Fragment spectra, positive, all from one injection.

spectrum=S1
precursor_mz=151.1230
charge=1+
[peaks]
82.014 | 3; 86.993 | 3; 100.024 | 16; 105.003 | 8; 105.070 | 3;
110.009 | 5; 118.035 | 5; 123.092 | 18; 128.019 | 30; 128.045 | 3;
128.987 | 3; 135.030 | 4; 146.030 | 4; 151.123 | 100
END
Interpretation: Composition C9H15N2+; not identified further. A better scan would help confirm this. Eluted at 0.5 min.

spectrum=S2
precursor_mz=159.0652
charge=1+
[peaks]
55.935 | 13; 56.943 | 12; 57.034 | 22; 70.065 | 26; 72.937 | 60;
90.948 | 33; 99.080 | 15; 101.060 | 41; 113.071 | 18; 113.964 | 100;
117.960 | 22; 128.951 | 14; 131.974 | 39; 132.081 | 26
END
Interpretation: Small ions: 113.071 C5H9N2O+, 101.060 C5H9O2+, 99.080 C6H11O+, 57.034 C3H5O+. Formula: undetermined. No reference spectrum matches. Eluted at 0.4 min.

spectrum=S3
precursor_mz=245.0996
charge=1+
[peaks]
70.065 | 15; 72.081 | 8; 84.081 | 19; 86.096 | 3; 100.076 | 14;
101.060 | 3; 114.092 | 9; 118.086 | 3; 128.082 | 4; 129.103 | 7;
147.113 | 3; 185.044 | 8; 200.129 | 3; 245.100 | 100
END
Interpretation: Small ions: 129.103 C6H13N2O+, 128.082 C5H10N3O+, 114.092 C6H12NO+, 101.060 C5H9O2+, 100.076 C5H10NO+, 86.096 C5H12N+, 84.081 C5H10N+, 72.081 C4H10N+, 70.065 C4H8N+. Possible markers: 84.081 (lysine or pipecolate immonium), 70.065 (proline immonium). Formula candidates: C7H13N6O4+ 0.36. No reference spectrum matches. Eluted at 0.4 min.

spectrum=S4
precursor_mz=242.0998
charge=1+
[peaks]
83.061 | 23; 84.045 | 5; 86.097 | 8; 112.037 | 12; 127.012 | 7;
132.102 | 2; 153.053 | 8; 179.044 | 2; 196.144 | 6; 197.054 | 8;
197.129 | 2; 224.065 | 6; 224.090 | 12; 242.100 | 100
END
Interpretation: Composition C9H17NNaO5+; not identified further. Eluted at 0.5 min.
Fragment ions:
- 242.100 = C9H17NNaO5+ (precursor)
- 224.090 = C9H15NNaO4+ (H2O lost)
- 153.053 = C6H10NaO3+ (C3H7NO2 lost)
- 132.102 = C6H14NO2+ (C3H3NaO3 lost)
- 112.037 = C3H7NNaO2+ (C6H10O3 lost)
- 86.097 = C5H12N+ (C4H5NaO5 lost)
- 84.045 = C4H6NO+ (C5H11NaO4 lost)

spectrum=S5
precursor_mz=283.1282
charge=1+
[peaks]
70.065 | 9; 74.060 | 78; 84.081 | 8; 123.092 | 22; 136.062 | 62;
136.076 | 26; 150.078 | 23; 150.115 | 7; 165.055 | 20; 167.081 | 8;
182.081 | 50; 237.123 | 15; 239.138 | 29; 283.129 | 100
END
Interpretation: [M+H]+ of C13H18N2O5; probably Thr-Tyr, CC(O)C(N)C(=O)NC(Cc1ccc(O)cc1)C(=O)O or a near isomer. Likely class: Carboxylic acids and derivatives. Eluted at 0.4 min.
Possible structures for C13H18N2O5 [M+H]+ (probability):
- Thr-Tyr, CC(O)C(N)C(=O)NC(Cc1ccc(O)cc1)C(=O)O 0.75
- not listed 0.25
Fragment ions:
- 283.129 = C13H19N2O5+ (precursor)
- 239.138 = C12H19N2O3+ (CO2 lost)
- 237.123 = C12H17N2O3+ (CH2O2 lost)
- 182.081 = C9H12NO3+ (C4H7NO2 lost)
- 167.081 = C8H11N2O2+ (C5H8O3 lost)
- 165.055 = C9H9O3+ (C4H10N2O2 lost)
- 136.076 = C8H10NO+ (C5H9NO4 lost)
- 123.092 = C7H11N2+ (C6H8O5 lost)
- 84.081 = C5H10N+ (C8H9NO5 lost)
- 74.060 = C3H8NO+
- 70.065 = C4H8N+

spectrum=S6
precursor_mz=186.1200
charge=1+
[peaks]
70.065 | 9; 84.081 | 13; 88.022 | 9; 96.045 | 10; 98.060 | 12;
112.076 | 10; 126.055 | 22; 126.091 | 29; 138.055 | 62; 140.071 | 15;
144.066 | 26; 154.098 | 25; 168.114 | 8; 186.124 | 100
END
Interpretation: Formula: undetermined. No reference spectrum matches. Eluted at 0.4 min.

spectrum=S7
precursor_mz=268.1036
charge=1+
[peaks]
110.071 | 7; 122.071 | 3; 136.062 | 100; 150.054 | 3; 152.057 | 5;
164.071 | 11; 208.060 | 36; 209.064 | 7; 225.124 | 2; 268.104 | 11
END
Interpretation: [M+H]+ of C10H13N5O4, probably Adenosine, Nc1ncnc2c1ncn2C1OC(CO)C(O)C1O. Likely class: Purine nucleosides. Eluted at 0.4 min.
Possible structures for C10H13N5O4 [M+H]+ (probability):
- Adenosine, Nc1ncnc2c1ncn2C1OC(CO)C(O)C1O 0.72
- not listed 0.28
Fragment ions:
- 268.104 = C10H14N5O4+ (precursor)
- 152.057 = C5H6N5O+ (C5H8O3 lost)
- 136.062 = C5H6N5+ protonated adenine
- 110.071 = C5H8N3+ (C5H6N2O4 lost)

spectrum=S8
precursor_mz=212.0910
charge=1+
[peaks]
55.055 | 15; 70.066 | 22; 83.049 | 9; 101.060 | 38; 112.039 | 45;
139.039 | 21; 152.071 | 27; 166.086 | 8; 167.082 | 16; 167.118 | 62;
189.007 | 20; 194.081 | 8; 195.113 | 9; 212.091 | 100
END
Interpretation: Likely formula C10H13NO4 ([M+H]+, ion C10H14NO4+). Eluted at 0.4 min.
Fragment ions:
- 212.091 = C10H14NO4+ (precursor)
- 194.081 = C10H12NO3+ (H2O lost)
- 166.086 = C9H12NO2+ (CH2O2 lost)
- 152.071 = C8H10NO2+ (C2H4O2 lost)
- 139.039 = C7H7O3+ (C3H7NO lost)
- 112.039 = C5H6NO2+ (C5H8O2 lost)
- 101.060 = C5H9O2+ (C5H5NO2 lost)
- 83.049 = C5H7O+ (C5H7NO3 lost)
- 70.066 = C4H8N+ (C6H6O4 lost)
- 55.055 = C4H7+ (C6H7NO4 lost)

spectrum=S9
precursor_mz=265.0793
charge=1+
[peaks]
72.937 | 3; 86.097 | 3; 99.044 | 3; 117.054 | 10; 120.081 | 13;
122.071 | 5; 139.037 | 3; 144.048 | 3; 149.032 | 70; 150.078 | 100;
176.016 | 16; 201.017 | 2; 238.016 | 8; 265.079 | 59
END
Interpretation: [M+Na]+ of C10H14N2O5, probably Thymidine, Cc1cn(C2CC(O)C(CO)O2)c(=O)[nH]c1=O. Eluted at 0.5 min.

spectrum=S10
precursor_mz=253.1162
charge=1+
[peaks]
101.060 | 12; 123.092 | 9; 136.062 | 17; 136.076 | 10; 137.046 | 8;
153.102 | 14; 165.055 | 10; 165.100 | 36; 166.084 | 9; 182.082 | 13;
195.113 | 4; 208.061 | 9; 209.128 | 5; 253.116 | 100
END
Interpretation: Tentatively N,N'-Diacetyl-lysine, CC(=O)NCCCCC(NC(C)=O)C(=O)O (C10H18N2O4, [M+Na]+). Likely class: Carboxylic acids and derivatives. Another ion of the same compound would help confirm this. Eluted at 0.5 min.
Fragment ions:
- 253.116 = C10H18N2NaO4+ (precursor)
- 195.113 = C10H15N2O2+ (H3NaO2 lost)
- 182.082 = C9H12NO3+ (CH6NNaO lost)
- 166.084 = C7H13NNaO2+ (C3H5NO2 lost)
- 165.100 = C7H14N2NaO+ (C3H4O3 lost)
- 165.055 = C9H9O3+ (CH9N2NaO lost)
- 153.102 = C8H13N2O+ (C2H5NaO3 lost)
- 136.076 = C8H10NO+ (C2H8NNaO3 lost)
- 123.092 = C7H11N2+ (C3H7NaO4 lost)
- 101.060 = C5H9O2+ (C5H9N2NaO2 lost)

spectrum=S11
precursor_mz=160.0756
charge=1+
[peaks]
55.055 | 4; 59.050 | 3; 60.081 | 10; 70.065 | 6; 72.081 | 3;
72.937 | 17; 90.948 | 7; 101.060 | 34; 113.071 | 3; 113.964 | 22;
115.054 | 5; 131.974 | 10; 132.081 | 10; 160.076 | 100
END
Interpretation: Tentative composition C10H10NO+. Eluted at 0.4 min.

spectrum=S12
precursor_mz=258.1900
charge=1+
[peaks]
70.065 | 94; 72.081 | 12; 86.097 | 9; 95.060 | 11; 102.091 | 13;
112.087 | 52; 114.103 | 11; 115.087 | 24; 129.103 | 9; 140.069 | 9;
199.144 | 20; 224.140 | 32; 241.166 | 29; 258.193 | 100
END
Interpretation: Tentative composition C11H24N5O2+. Eluted at 0.5 min.
Fragment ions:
- 258.193 = C11H24N5O2+ (precursor)
- 241.166 = C11H21N4O2+ (NH3 lost)
- 199.144 = C10H19N2O2+ (CH5N3 lost)
- 140.069 = C5H8N4O+•
- 129.103 = C6H13N2O+ (C5H11N3O lost)
- 115.087 = C5H11N2O+ (C6H13N3O lost)
- 114.103 = C5H12N3+ (C6H12N2O2 lost)
- 112.087 = C5H10N3+ (C6H14N2O2 lost)
- 102.091 = C5H12NO+ (C6H12N4O lost)
- 95.060 = C5H7N2+ (C6H17N3O2 lost)
- 86.097 = C5H12N+ (C6H12N4O2 lost)
- 72.081 = C4H10N+ (C7H14N4O2 lost)
- 70.065 = C4H8N+ (C7H16N4O2 lost)

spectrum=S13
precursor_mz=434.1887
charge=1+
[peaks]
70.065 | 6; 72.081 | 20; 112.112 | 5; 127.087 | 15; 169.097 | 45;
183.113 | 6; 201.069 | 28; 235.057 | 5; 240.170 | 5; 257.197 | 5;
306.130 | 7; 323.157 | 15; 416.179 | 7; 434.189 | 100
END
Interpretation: Likely formula C17H31N5O4S2 ([M+H]+, ion C17H32N5O4S2+). Likely class: Carboxylic acids and derivatives. Eluted at 0.4 min.
Fragment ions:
- 434.189 = C17H32N5O4S2+ (precursor)
- 416.179 = C17H30N5O3S2+ (H2O lost)
- 323.157 = C12H27N4O2S2+ (C5H5NO2 lost)
- 306.130 = C12H24N3O2S2+ (C5H8N2O2 lost)
- 257.197 = C12H25N4O2+ (C5H7NO2S2 lost)
- 240.170 = C12H22N3O2+ (C5H10N2O2S2 lost)
- 183.113 = C9H15N2O2+
- 169.097 = C8H13N2O2+
- 127.087 = C6H11N2O+
- 112.112 = C7H14N+
- 72.081 = C4H10N+
- 70.065 = C4H8N+

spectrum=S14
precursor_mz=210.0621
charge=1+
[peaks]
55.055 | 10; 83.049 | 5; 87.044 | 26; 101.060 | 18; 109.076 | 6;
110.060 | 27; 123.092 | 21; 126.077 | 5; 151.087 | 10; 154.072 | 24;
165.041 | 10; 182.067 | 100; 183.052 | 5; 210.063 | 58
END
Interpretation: Likely formula C7H7N5O3 ([M+H]+, ion C7H8N5O3+). Eluted at 0.5 min.
Possible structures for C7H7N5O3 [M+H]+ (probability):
- 2-amino-8-methyl-3,5-dihydropteridine-4,6,7-trione, Cn1c(=O)c(=O)[nH]c2c(=O)[nH]c(N)nc21 0.19
- 2-amino-3-methyl-5,8-dihydropteridine-4,6,7-trione, Cn1c(N)nc2[nH]c(=O)c(=O)[nH]c2c1=O 0.08
- Taylorflavin A, Cn1nc2[nH]c(=O)n(C)c(=O)c2nc1=O 0.03
- not listed 0.70
Fragment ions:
- 210.063 = C7H8N5O3+ (precursor)
- 183.052 = C6H7N4O3+ (HCN lost)
- 182.067 = C6H8N5O2+ (CO lost)
- 165.041 = C6H5N4O2+ (CH3NO lost)
- 154.072 = C5H8N5O+ (C2O2 lost)
- 87.044 = C4H7O2+ (C3HN5O lost)
- 55.055 = C4H7+ (C3HN5O3 lost)

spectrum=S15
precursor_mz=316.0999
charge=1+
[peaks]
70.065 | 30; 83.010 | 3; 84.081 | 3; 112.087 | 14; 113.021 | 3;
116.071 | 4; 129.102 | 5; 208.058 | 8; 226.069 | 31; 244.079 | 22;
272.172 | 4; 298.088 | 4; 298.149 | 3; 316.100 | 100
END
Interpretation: [M+Na]+ of C11H19NO8; probably N-Acetylmuramic Acid, CC(=O)NC1C(O)OC(CO)C(O)C1OC(C)C(=O)O or a near isomer. Likely class: Organooxygen compounds. Eluted at 0.3 min.
Possible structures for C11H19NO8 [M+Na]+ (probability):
- N-Acetylmuramic Acid, CC(=O)NC1C(O)OC(CO)C(O)C1OC(C)C(=O)O 0.51
- CC(=O)NC1C(O)OC(CO)C(O)C1OC(=O)C(C)O 0.03
- not listed 0.46
Fragment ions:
- 316.100 = C11H19NNaO8+ (precursor)
- 244.079 = C8H15NNaO6+ (C3H4O2 lost)
- 226.069 = C8H13NNaO5+ (C3H6O3 lost)
- 208.058 = C8H11NNaO4+ (C3H8O4 lost)
- 116.071 = C5H10NO2+
- 113.021 = C3H6NaO3+
- 84.081 = C5H10N+
- 83.010 = C2H4NaO2+
- 70.065 = C4H8N+

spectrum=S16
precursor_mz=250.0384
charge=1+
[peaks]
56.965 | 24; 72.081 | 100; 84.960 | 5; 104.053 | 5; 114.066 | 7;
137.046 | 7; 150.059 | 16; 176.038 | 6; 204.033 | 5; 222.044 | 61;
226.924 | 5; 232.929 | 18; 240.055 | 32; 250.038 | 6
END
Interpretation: Precursor loses CO to 222.044. Small ions: 72.081 C4H10N+. Formula: undetermined. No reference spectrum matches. Eluted at 0.5 min.

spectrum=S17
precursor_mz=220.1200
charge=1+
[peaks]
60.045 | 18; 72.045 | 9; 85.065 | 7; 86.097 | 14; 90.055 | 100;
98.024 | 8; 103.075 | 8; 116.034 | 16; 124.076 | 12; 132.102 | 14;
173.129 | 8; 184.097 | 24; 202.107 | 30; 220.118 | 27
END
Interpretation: Small ions: 86.097 C5H12N+, 85.065 C5H9O+, 72.045 C3H6NO+, 60.045 C2H6NO+. Formula: undetermined. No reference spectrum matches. Eluted at 0.5 min.

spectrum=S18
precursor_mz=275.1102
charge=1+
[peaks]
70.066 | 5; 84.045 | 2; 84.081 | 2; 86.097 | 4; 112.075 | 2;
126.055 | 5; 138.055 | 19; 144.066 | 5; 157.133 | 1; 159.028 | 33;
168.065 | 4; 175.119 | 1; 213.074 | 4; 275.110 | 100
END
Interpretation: Small ions: 144.066 C6H10NO3+, 138.055 C7H8NO2+, 126.055 C6H8NO2+, 86.097 C5H12N+, 84.081 C5H10N+, 84.045 C4H6NO+, 70.066 C4H8N+. Formula: undetermined. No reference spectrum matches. Eluted at 0.5 min.

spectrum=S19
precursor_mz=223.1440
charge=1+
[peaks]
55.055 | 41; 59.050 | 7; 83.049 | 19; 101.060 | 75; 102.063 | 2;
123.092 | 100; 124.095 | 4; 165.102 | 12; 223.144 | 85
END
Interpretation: Tentative composition C12H19N2O2+. Eluted at 0.5 min.
Fragment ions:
- 223.144 = C12H19N2O2+ (precursor)
- 165.102 = C9H13N2O+ (C3H6O lost)
- 123.092 = C7H11N2+ (C5H8O2 lost)
- 101.060 = C5H9O2+ (C7H10N2 lost)
- 83.049 = C5H7O+ (C7H12N2O lost)
- 59.050 = C3H7O+ (C9H12N2O lost)
- 55.055 = C4H7+ (C8H12N2O2 lost)

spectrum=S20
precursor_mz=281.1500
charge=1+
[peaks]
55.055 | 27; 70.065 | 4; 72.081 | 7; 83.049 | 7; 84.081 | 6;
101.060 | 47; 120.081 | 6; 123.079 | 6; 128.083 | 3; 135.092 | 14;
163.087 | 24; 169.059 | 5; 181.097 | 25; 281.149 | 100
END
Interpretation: Tentative composition C14H21N2O4+. Another ion of the same compound would help confirm this. Eluted at 0.5 min.
Fragment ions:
- 281.149 = C14H21N2O4+ (precursor)
- 181.097 = C9H13N2O2+ (C5H8O2 lost)
- 163.087 = C9H11N2O+ (C5H10O3 lost)
- 135.092 = C8H11N2+ (C6H10O4 lost)
- 120.081 = C8H10N+ (C6H11NO4 lost)
- 101.060 = C5H9O2+ (C9H12N2O2 lost)
- 84.081 = C5H10N+ (C9H11NO4 lost)
- 83.049 = C5H7O+ (C9H14N2O3 lost)
- 72.081 = C4H10N+
- 70.065 = C4H8N+
- 55.055 = C4H7+

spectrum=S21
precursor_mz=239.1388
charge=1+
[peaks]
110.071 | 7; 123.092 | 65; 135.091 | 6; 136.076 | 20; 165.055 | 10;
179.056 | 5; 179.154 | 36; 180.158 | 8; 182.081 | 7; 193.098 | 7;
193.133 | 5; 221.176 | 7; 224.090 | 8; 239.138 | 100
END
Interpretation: Tentatively NCCCNC(Cc1ccc(O)cc1)C(=O)O or a related isomer (C12H18N2O3, [M+H]+). Eluted at 0.4 min.
Possible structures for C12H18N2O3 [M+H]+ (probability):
- NCCCNC(Cc1ccc(O)cc1)C(=O)O 0.38
- not listed 0.62
Fragment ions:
- 239.138 = C12H19N2O3+ (precursor)
- 193.133 = C11H17N2O+ (CH2O2 lost)
- 193.098 = C10H13N2O2+ (C2H6O lost)
- 182.081 = C9H12NO3+ (C3H7N lost)
- 165.055 = C9H9O3+ (C3H10N2 lost)
- 136.076 = C8H10NO+ (C4H9NO2 lost)
- 135.091 = C8H11N2+ (C4H8O3 lost)
- 123.092 = C7H11N2+ (C5H8O3 lost)

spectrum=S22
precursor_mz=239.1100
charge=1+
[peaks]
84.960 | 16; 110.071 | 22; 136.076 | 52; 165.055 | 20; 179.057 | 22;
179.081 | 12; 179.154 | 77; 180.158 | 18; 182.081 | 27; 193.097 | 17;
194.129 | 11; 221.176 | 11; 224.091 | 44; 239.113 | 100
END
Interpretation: Small ions: 110.071 C5H8N3+. Possible markers: 110.071 (histidine immonium). Formula: undetermined. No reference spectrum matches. Eluted at 0.4 min.

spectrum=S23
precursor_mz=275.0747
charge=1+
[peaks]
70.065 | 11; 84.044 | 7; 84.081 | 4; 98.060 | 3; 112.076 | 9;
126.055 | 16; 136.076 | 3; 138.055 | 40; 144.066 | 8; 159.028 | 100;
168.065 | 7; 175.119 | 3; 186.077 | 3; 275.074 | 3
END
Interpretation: [M+Na]+ of C10H12N4O4, probably Deoxyinosine, O=c1[nH]cnc2c1ncn2C1CC(O)C(CO)O1. Likely class: Purine nucleosides. Eluted at 0.4 min.
Possible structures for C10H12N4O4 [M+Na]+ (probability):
- Deoxyinosine, O=c1[nH]cnc2c1ncn2C1CC(O)C(CO)O1 0.71
- not listed 0.29
Fragment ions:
- 275.074 = C10H12N4NaO4+ (precursor)
- 168.065 = C8H10NO3+ (C2H2N3NaO lost)
- 159.028 = C5H4N4NaO+ (C5H8O3 lost)
- 144.066 = C6H10NO3+ (C4H2N3NaO lost)
- 138.055 = C7H8NO2+ (C3H4N3NaO2 lost)
- 126.055 = C6H8NO2+ (C4H4N3NaO2 lost)
- 112.076 = C6H10NO+ (C4H2N3NaO3 lost)
- 84.044 = C4H6NO+ (C6H6N3NaO3 lost)
- 70.065 = C4H8N+

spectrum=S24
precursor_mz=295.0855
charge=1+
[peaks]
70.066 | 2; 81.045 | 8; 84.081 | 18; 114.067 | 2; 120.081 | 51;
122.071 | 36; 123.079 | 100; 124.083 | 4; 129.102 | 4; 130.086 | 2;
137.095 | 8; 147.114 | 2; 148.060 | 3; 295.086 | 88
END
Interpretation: Likely formula C12H14N4O3S ([M+H]+, ion C12H15N4O3S+). Eluted at 0.5 min.
Possible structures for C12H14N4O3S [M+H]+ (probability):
- Cc1ncc(Cn2c(C)c(CC(=O)O)sc2=O)c(N)n1 (in silico) 0.13
- not listed 0.87
Fragment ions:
- 295.086 = C12H15N4O3S+ (precursor)
- 123.079 = C6H9N3+•
- 122.071 = C6H8N3+ (C6H7NO3S lost)
- 120.081 = C8H10N+ (C4H5N3O3S lost)
- 84.081 = C5H10N+
- 81.045 = C4H5N2+

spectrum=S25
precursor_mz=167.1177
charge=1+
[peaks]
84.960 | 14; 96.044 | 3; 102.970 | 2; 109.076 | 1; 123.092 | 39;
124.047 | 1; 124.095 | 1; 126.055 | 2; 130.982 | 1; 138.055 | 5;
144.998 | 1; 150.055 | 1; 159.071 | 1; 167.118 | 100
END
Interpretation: Composition C9H15N2O+; not identified further. A better scan would help confirm this. Eluted at 0.3 min.
Fragment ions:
- 167.118 = C9H15N2O+ (precursor)
- 123.092 = C7H11N2+ (C2H4O lost)
- 96.044 = C5H6NO+ (C4H9N lost)

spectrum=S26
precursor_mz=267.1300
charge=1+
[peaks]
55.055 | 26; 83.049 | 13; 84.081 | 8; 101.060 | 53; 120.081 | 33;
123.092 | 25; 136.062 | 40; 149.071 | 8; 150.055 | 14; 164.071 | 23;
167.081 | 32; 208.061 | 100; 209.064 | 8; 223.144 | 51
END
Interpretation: Small ions: 136.062 C5H6N5+, 123.092 C7H11N2+, 101.060 C5H9O2+, 84.081 C5H10N+, 83.049 C5H7O+, 55.055 C4H7+. Possible markers: 136.062 (protonated adenine). Formula: undetermined. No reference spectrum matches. Eluted at 0.4 min.

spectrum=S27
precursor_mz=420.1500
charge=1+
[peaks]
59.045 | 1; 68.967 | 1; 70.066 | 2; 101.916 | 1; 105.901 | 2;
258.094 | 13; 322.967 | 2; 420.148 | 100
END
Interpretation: Small ions: 70.066 C4H8N+. Formula candidates: C17H26NO11+ 0.33. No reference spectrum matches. Eluted at 0.4 min.

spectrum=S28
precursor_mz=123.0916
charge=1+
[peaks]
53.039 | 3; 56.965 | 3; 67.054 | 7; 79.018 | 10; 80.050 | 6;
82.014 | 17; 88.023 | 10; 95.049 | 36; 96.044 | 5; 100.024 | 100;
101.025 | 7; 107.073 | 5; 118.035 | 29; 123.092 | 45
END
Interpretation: Tentative composition C7H11N2+. A better scan would help confirm this. Some main peaks are unassigned, so the spectrum may be mixed. Eluted at 0.5 min.

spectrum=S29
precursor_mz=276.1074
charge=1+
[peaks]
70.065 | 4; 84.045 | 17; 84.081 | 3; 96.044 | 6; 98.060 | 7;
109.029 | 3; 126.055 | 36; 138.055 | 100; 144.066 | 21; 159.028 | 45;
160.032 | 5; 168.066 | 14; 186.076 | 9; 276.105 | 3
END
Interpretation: [M+H-H2O]+ of C11H19NO8, probably N-Acetylmuramic Acid, CC(=O)NC1C(O)OC(CO)C(O)C1OC(C)C(=O)O. Likely class: Organooxygen compounds. Eluted at 0.4 min.
Possible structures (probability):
- N-Acetylmuramic Acid, CC(=O)NC1C(O)OC(CO)C(O)C1OC(C)C(=O)O as [M+H-H2O]+ 0.72
- CC(O)=NC1C2OCC(O2)C(O)C1OC(C)C(=O)O as [M+H]+ 0.17
- not listed 0.11
Fragment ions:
- 276.105 = C11H18NO7+ (precursor)
- 186.076 = C8H12NO4+ (C3H6O3 lost)
- 168.066 = C8H10NO3+ (C3H8O4 lost)
- 144.066 = C6H10NO3+ (C5H8O4 lost)
- 138.055 = C7H8NO2+ (C4H10O5 lost)
- 126.055 = C6H8NO2+ (C5H10O5 lost)
- 98.060 = C5H8NO+ (C6H10O6 lost)
- 96.044 = C5H6NO+ (C6H12O6 lost)
- 84.045 = C4H6NO+ (C7H12O6 lost)

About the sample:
Species: Rattus norvegicus
Acquired on: Q Exactive
Preparation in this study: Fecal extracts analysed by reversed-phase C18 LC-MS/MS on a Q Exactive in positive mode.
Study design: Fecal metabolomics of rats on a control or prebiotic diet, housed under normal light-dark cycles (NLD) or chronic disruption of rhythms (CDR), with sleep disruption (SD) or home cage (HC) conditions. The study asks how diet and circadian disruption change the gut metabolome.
Sample: setting: chronic disruption of rhythms; material: feces; treatment: control diet
Data set: ONR Primary - Rat - fecal
